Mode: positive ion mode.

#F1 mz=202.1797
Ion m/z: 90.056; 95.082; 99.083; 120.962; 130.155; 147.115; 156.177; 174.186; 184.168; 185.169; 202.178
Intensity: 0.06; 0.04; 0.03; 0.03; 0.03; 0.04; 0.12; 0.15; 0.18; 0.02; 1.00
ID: Precursor loses CO to 174.186. Small ions: 174.186 C10H24NO+. Observed at 4.3 min.

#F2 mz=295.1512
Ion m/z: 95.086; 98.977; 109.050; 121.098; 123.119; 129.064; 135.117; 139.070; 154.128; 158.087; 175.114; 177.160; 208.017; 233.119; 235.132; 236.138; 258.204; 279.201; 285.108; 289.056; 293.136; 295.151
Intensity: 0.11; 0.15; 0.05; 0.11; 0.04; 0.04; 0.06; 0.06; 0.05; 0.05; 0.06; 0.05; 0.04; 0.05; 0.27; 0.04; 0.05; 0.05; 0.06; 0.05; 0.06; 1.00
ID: Tentative composition C14H24NaO5+. Observed at 4.3 min.

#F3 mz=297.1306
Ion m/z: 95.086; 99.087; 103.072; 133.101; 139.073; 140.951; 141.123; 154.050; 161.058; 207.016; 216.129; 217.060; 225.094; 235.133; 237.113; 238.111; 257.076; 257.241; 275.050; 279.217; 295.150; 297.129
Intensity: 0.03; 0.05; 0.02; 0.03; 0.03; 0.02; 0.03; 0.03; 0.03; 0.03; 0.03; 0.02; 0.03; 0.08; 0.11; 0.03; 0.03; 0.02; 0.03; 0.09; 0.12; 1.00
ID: Tentative composition C13H22NaO6+. A better scan would help confirm this. Observed at 4.3 min.

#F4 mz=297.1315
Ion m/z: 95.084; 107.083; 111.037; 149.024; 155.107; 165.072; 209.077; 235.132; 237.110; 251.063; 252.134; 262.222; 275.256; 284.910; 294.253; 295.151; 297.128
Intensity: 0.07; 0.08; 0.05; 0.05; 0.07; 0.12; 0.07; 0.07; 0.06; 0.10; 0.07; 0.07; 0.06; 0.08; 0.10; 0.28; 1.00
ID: Ion formula C13H22NaO6+; adduct and structure open. A better scan would help confirm this. Observed at 4.3 min.

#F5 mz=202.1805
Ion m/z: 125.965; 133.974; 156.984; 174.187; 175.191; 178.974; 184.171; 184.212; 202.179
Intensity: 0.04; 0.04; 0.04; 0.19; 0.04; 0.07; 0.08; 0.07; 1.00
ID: Tentative composition C11H24NO2+. Observed at 4.4 min.

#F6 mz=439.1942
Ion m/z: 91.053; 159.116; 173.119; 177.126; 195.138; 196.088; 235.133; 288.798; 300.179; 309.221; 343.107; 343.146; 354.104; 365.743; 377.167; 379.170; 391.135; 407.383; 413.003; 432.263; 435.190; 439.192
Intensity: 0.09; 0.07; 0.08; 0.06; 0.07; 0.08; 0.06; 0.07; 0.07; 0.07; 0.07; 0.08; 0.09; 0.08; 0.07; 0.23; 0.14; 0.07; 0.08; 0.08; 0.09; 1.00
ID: Tentative composition C20H32NaO9+. A better scan would help confirm this. Observed at 4.3 min.

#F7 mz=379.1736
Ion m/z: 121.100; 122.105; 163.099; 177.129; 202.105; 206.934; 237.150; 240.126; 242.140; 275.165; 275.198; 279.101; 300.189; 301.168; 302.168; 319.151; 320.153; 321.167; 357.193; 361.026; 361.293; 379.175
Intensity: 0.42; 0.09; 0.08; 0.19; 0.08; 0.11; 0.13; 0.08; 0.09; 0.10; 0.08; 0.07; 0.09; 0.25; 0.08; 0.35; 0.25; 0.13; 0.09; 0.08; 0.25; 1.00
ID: Ion formula C20H27O7+; adduct and structure open. A better scan would help confirm this. Observed at 4.6 min.

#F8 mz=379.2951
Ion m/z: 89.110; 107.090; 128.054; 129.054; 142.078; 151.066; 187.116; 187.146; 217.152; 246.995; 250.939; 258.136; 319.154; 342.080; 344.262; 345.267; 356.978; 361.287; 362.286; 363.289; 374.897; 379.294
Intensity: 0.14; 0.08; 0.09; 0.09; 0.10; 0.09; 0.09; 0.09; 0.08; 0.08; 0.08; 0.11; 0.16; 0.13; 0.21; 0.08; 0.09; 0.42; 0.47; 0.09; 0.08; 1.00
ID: Tentative composition C22H39N2O3+. A better scan would help confirm this. Observed at 4.4 min.

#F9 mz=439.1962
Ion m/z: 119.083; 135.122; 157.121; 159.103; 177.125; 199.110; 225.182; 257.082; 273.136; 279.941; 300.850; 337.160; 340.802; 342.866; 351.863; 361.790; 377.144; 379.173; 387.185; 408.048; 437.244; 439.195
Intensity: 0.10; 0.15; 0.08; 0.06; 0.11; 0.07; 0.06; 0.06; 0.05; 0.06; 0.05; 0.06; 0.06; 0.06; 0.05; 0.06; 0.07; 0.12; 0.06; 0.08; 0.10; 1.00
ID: Tentative composition C20H32NaO9+. A better scan would help confirm this. Observed at 4.5 min.

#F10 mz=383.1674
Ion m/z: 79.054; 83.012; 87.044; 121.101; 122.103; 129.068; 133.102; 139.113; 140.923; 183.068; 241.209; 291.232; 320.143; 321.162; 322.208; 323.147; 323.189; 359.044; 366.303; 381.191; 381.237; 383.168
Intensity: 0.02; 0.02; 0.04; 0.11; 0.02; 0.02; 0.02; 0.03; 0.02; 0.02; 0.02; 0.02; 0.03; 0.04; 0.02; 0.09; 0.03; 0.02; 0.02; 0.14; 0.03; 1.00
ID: Tentative composition C17H28NaO8+. Observed at 4.6 min.

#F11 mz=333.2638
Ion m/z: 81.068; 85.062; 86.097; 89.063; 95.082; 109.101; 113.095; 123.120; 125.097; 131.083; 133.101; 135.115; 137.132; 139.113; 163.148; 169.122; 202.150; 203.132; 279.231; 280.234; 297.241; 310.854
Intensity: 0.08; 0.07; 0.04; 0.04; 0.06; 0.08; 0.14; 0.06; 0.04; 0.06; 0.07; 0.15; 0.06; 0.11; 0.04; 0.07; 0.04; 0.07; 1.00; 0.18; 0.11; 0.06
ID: Ion C18H37O5+, likely [M+H]+ of C18H36O5; structure open. A better scan would help confirm this. Confidence 0.72. Observed at 4.7 min.
Peaks: m/z 297.241 C18H33O3+ (2 H2O lost) | m/z 279.231 C18H31O2+ (3 H2O lost) | m/z 169.122 C10H17O2+ | m/z 163.148 C12H19+ | m/z 137.132 C10H17+ | m/z 133.101 C10H13+ | m/z 113.095 C7H13O+ | m/z 109.101 C8H13+
Candidates for C18H36O5 [M+H]+, with the chance of each: 6% 9,10,12-trihydroxyoctadecanoic acid, CCCCCCC(O)CC(O)C(O)CCCCCCCC(=O)O | 5% Isophloionolic acid, O=C(O)CCCCCCCC(O)C(O)CCCCCCCCO | 4% 9,10,13-trihydroxystearic acid, CCCCCC(O)CCC(O)C(O)CCCCCCCC(=O)O | 85% something else

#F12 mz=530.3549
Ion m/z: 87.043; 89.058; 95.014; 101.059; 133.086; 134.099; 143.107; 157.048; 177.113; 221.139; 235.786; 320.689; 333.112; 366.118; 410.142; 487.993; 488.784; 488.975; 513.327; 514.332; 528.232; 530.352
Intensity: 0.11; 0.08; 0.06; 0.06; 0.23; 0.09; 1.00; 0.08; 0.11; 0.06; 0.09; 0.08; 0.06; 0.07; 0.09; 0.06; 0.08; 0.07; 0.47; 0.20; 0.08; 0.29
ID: Tentatively CCCCCC(=O)OCCOCCOCCOCCOCCOCCOCCOCCOCCO (C24H48O11, [M+NH4]+). A better scan would help confirm this. Confidence 0.65. Observed at 4.3 min.
Peaks: m/z 530.352 C24H52NO11+ precursor | m/z 513.327 C24H49O11+ (NH3 lost) | m/z 221.139 C10H21O5+ | m/z 177.113 C8H17O4+ | m/z 143.107 C8H15O2+ | m/z 133.086 C6H13O3+ | m/z 101.059 C5H9O2+ | m/z 87.043 C4H7O2+
Candidates for C24H48O11 [M+NH4]+, with the chance of each: 65% CCCCCC(=O)OCCOCCOCCOCCOCCOCCOCCOCCOCCO | 35% something else

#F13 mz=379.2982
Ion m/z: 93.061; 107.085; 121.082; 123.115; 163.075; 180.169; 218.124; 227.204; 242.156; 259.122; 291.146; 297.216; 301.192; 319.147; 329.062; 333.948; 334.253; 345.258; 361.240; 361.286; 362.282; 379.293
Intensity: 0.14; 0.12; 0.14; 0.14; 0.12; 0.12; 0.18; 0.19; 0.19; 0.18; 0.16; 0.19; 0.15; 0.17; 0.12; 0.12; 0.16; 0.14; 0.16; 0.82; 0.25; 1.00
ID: Precursor loses H2O to 361.286. Small ions: 107.085 C8H11+. Observed at 4.5 min.

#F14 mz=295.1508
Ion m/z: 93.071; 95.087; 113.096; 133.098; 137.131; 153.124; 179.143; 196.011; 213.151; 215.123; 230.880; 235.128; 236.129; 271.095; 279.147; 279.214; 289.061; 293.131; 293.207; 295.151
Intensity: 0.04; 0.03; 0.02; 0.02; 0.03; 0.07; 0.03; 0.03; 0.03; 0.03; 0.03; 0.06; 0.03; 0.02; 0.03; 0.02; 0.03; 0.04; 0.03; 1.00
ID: Tentative composition C14H24NaO5+. A better scan would help confirm this. Observed at 4.3 min.

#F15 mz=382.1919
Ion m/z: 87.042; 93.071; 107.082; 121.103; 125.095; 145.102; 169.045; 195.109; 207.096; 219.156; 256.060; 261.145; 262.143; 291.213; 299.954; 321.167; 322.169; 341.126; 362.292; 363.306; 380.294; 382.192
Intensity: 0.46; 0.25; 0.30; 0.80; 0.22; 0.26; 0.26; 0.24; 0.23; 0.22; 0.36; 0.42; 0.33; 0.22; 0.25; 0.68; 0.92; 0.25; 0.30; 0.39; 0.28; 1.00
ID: Tentative composition C18H30NaO7+. The selected precursor is its M+1 isotope peak. Observed at 4.7 min.

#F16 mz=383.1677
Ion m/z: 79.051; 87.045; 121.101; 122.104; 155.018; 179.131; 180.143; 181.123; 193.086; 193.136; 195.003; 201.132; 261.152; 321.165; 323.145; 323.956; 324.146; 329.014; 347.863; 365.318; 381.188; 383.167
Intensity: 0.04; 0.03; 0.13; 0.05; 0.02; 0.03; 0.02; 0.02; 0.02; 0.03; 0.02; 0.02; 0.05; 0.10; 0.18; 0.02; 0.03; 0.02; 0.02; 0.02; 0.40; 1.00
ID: Ion C17H28NaO8+, likely [M+Na]+ of C17H28O8; structure open. Observed at 4.6 min.

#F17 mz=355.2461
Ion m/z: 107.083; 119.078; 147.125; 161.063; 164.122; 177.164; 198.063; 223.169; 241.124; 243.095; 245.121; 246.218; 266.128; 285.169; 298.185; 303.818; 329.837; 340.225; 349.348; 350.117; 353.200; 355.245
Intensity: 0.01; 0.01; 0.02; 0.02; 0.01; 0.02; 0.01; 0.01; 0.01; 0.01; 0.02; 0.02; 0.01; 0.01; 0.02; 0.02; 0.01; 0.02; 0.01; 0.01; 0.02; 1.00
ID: Tentative composition C18H36NaO5+. This ion alone may not settle the call. Observed at 4.7 min.

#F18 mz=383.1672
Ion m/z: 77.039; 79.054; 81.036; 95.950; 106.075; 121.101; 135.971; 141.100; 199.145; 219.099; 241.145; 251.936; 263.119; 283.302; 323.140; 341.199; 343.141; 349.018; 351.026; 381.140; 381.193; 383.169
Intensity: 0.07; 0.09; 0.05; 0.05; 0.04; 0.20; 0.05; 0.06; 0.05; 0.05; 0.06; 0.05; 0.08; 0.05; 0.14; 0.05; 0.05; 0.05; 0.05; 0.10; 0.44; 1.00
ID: Tentative composition C17H28NaO8+. A better scan would help confirm this. Observed at 4.6 min.

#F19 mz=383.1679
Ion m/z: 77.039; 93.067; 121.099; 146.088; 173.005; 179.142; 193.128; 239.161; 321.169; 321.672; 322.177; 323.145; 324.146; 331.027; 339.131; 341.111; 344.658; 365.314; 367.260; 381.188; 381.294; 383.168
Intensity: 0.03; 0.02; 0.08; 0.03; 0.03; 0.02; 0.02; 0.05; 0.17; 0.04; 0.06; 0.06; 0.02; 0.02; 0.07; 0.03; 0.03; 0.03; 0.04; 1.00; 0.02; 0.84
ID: Tentative composition C17H28NaO8+. A better scan would help confirm this. Observed at 4.6 min.

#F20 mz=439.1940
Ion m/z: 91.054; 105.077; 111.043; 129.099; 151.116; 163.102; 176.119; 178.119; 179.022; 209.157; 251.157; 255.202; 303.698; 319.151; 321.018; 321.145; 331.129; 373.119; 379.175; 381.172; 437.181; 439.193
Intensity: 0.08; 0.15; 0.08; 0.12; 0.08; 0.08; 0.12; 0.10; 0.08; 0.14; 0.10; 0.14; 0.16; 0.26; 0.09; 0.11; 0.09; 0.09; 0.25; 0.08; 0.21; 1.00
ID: Tentative composition C20H32NaO9+. A better scan would help confirm this. Observed at 4.3 min.

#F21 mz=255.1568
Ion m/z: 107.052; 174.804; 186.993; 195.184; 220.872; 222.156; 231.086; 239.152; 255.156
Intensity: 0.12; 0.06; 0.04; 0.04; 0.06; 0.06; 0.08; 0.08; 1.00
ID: Tentative composition C12H24NaO4+. A better scan would help confirm this. Observed at 4.7 min.

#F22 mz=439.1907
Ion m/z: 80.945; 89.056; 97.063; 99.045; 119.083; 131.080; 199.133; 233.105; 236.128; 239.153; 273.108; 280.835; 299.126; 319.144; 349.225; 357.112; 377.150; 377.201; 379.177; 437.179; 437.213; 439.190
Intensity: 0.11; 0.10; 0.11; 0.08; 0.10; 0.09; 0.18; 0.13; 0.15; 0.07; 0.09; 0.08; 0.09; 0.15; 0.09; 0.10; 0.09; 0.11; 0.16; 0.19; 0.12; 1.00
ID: Tentative composition C20H32NaO9+. A better scan would help confirm this. Observed at 4.3 min.

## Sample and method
Source: Homo sapiens
Mass spectrometer: maXis
Study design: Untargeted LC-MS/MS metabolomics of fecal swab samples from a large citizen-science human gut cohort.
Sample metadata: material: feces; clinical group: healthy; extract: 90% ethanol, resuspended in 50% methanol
Study: AmericanGut3K dataset
Repository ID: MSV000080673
